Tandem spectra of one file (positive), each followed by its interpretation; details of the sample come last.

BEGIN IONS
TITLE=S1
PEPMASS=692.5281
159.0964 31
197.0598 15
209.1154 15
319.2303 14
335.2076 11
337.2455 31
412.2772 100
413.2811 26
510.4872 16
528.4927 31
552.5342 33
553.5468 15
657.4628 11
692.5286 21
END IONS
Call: Ion formula probably C37H75NO8P+. A better scan would help confirm this. tR 8.3 min.

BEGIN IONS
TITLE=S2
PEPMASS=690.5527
175.1288 10
226.2378 8
238.2346 17
256.2501 21
337.2365 8 C20H33O4+
412.2810 27
416.3067 9
510.4821 46 C36H62O+•
511.4860 19
528.4959 100 C32H66NO4+
529.5015 31
552.5241 14
687.5212 12
688.5068 10
END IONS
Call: A weak lead: HexCer 32:0;O3, C38H75NO9, [M+H]+. A better scan would help confirm this. (p = 0.69). tR 8.4 min.

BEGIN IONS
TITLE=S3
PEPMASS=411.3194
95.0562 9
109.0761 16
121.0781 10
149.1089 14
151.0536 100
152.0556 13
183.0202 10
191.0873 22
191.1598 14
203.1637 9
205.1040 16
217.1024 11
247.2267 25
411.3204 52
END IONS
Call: Small ions: 109.0761 C6H9N2+. tR 8.3 min.

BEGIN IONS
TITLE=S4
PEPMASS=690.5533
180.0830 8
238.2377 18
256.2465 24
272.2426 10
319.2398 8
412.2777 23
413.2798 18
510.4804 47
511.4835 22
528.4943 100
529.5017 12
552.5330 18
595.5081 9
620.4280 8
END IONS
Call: Ion formula probably C38H76NO9+. A better scan would help confirm this. tR 8.4 min.

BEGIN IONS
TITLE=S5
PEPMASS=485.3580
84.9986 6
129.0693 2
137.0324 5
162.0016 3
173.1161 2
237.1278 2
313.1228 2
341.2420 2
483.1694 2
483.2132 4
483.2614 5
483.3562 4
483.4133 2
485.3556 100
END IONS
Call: Small ions: 129.0693 C10H9+. tR 8.3 min.

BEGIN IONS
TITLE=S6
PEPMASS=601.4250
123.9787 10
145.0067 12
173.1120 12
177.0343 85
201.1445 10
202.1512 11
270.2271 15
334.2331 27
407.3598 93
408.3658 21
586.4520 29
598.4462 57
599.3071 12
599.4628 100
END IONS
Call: No confident match or formula. tR 8.4 min.

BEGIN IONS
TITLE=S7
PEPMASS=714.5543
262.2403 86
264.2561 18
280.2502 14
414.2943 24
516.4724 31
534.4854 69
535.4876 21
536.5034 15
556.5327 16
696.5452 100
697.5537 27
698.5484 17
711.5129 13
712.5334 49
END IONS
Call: Likely formula C40H75NO9 ([M+H]+, ion C40H76NO9+). tR 8.4 min.

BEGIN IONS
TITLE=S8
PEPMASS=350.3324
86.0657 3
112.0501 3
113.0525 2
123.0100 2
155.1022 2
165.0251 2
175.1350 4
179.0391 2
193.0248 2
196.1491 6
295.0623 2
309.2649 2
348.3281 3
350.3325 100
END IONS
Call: Small ions: 112.0501 C4H6N3O+. tR 8.3 min.

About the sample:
Source: Homo sapiens
Acquired on: maXis
Study design: Evaluation of a fecal sampling kit by LC-MS, comparing swab storage solutions of 95% versus 100% ethanol. Kit components (swabs, solutions) and solvents were run as blanks alongside human fecal swab samples.
Sample metadata: treatment: storage in 95% ethanol; material: feces on swab
Study: 20200205 FecalKit LCMS Evaluation
Tags: fecal, swabs
